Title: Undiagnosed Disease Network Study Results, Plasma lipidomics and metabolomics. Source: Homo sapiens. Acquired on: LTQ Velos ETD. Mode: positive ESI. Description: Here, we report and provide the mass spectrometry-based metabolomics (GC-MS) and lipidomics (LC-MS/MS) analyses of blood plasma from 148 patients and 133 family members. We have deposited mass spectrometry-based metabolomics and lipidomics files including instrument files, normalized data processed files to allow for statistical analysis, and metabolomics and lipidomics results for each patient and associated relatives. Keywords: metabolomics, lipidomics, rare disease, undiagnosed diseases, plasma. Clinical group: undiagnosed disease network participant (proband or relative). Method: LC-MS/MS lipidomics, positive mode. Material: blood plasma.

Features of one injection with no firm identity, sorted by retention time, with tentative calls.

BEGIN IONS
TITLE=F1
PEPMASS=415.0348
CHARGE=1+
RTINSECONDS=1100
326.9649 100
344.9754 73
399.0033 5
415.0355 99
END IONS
Reads as inorganic or metal-containing ion.

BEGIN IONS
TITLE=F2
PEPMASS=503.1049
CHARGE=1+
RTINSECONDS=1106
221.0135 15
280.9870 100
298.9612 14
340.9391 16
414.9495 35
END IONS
Reads as inorganic or metal-containing ion.

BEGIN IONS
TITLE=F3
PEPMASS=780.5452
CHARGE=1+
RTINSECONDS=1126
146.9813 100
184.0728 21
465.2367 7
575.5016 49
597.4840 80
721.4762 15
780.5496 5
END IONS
C42H80NNaO8P+; most likely C42H80NO8P as [M+Na]+. No structure assigned. Likely class: Glycerophospholipids.
Peak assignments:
- 780.5496 = C42H80NNaO8P+ (precursor)
- 721.4762 = C39H71NaO8P+ (C3H9N lost)
- 465.2367 = C23H39NaO6P+
- 146.9813 = C2H5NaO4P+

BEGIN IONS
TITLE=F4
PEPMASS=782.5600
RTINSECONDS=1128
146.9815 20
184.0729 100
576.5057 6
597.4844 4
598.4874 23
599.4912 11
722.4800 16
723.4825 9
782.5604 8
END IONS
Best ion formula, uncertain: C42H82NNaO8P+. Likely class: Glycerophospholipids.
Peak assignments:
- 782.5604 = C42H82NNaO8P+ (precursor)
- 146.9815 = C2H5NaO4P+

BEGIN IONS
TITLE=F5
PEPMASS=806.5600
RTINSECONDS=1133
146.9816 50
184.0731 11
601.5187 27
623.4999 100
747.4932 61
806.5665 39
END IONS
Probably PC 36:3, C44H82NO8P, as [M+Na]+.
Peak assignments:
- 806.5665 = C44H82NNaO8P+ (precursor)
- 747.4932 = C41H73NaO8P+ (C3H9N lost)
- 601.5187 = C39H69O4+
- 146.9816 = C2H5NaO4P+

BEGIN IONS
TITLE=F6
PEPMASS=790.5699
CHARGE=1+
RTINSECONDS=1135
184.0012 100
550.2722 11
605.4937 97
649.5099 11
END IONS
Best ion formula, uncertain: C46H81NO7P+. A better scan would help confirm this.

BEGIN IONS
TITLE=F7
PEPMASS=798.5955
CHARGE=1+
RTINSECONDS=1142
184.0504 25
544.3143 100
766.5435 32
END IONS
Best ion formula, uncertain: C45H85NO8P+.
Peak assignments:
- 544.3143 = C28H49O8P+•
- 184.0504 = C12H8O2+•

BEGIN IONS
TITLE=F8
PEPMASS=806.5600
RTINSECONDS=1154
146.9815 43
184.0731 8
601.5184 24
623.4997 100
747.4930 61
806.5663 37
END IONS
Probably PC 36:3, C44H82NO8P, as [M+Na]+.
Peak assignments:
- 806.5663 = C44H82NNaO8P+ (precursor)
- 747.4930 = C41H73NaO8P+ (C3H9N lost)
- 601.5184 = C39H69O4+
- 146.9815 = C2H5NaO4P+

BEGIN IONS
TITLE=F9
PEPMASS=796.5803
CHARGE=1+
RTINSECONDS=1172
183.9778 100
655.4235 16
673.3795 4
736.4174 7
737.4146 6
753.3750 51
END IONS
Best ion formula, uncertain: C45H83NO8P+. A better scan would help confirm this.

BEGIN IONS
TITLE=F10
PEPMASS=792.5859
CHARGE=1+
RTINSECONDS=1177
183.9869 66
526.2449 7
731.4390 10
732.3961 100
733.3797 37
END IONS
Best ion formula, uncertain: C46H83NO7P+. Some main peaks are unassigned, so the spectrum may be mixed.

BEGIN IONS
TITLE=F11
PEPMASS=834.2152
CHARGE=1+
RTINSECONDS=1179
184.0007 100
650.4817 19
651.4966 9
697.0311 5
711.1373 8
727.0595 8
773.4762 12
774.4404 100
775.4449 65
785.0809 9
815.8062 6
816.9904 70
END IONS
Reads as siloxane background ion. A better scan would help confirm this.

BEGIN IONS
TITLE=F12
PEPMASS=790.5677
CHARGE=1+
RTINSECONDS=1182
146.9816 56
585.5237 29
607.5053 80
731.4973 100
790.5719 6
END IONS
C44H82NNaO7P+; most likely C44H82NO7P as [M+Na]+. No structure assigned. Likely class: Glycerophospholipids.
Peak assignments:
- 790.5719 = C44H82NNaO7P+ (precursor)
- 731.4973 = C41H73NaO7P+ (C3H9N lost)
- 585.5237 = C39H69O3+
- 146.9816 = C2H5NaO4P+

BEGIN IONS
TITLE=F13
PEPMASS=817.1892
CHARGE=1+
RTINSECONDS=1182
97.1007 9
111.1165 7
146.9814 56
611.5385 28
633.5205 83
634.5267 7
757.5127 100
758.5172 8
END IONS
Low-mass fragments fit 111.1165 C8H15+, 97.1007 C7H13+.

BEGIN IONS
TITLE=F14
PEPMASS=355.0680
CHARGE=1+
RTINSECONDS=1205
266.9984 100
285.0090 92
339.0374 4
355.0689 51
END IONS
Reads as siloxane background ion.

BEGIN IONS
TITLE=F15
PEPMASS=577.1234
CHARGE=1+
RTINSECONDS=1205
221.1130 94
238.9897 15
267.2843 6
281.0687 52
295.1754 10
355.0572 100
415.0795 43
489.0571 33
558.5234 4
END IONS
Reads as siloxane background ion. A better scan would help confirm this.

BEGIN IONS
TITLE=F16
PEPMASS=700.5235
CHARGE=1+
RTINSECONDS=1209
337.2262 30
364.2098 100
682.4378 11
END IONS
Best ion formula, uncertain: C39H75NO7P+. A better scan would help confirm this.

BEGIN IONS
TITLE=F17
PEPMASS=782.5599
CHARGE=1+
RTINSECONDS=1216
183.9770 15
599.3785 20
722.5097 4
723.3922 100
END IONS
The ion is C42H82NNaO8P+. A better scan would help confirm this. Some main peaks are unassigned, so the spectrum may be mixed.

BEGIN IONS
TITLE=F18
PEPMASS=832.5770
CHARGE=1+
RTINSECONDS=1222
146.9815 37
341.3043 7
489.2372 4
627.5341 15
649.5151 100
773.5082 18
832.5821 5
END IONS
A weak lead: PC 38:4, C46H84NO8P, [M+Na]+.
Peak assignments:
- 832.5821 = C46H84NNaO8P+ (precursor)
- 773.5082 = C43H75NaO8P+ (C3H9N lost)
- 627.5341 = C41H71O4+
- 489.2372 = C25H39NaO6P+
- 341.3043 = C21H41O3+
- 146.9815 = C2H5NaO4P+

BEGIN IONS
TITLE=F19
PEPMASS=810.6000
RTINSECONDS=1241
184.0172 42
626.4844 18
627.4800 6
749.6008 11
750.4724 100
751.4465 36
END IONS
Best ion formula, uncertain: C46H85NO8P+. Some main peaks are unassigned, so the spectrum may be mixed.

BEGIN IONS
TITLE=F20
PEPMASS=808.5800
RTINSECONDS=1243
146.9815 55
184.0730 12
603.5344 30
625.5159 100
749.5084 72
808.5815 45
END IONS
Best ion formula, uncertain: C44H84NNaO8P+. Likely class: Glycerophospholipids.
Peak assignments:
- 808.5815 = C44H84NNaO8P+ (precursor)
- 749.5084 = C41H75NaO8P+ (C3H9N lost)
- 603.5344 = C39H71O4+
- 146.9815 = C2H5NaO4P+

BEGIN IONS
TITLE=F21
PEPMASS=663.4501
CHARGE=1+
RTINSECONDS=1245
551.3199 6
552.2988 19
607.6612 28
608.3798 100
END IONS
The ion is C42H64O4P+. A better scan would help confirm this. Some main peaks are unassigned, so the spectrum may be mixed.

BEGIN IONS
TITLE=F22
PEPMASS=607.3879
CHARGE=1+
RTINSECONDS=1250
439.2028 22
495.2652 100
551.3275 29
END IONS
C38H56O4P+; most likely C38H55O4P as [M+H]+. No structure assigned. Likely class: Organic phosphoric acids and derivatives.
Peak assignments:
- 551.3275 = C34H48O4P+ (C4H8 lost)
- 495.2652 = C30H40O4P+
- 439.2028 = C26H32O4P+
Structure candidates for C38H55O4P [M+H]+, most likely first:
- CC(C)(C)c1ccc(OP(=O)(Oc2ccc(C(C)(C)C)cc2C(C)(C)C)Oc2ccc(C(C)(C)C)cc2C(C)(C)C)cc1 (in silico) (0.16)
- (2-tert-butylphenyl) bis(2,4-ditert-butylphenyl) phosphate, CC(C)(C)c1ccc(OP(=O)(Oc2ccccc2C(C)(C)C)Oc2ccc(C(C)(C)C)cc2C(C)(C)C)c(C(C)(C)C)c1 (0.04)
- none of these (0.80)

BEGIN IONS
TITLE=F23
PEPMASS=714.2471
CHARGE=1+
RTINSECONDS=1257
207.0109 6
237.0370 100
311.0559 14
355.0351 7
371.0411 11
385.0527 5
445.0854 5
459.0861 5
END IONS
Formula candidates: C34H40N3O14+ (score 0.10, explains 84%).

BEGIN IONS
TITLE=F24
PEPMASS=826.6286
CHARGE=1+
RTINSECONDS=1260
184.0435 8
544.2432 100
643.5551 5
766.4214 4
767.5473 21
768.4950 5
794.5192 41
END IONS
The ion is C47H89NO8P+. A better scan would help confirm this. Some main peaks are unassigned, so the spectrum may be mixed.

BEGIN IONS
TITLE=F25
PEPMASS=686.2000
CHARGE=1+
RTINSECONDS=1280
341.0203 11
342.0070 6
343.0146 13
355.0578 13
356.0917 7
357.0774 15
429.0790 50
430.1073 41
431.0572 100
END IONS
Reads as siloxane background ion. A better scan would help confirm this.
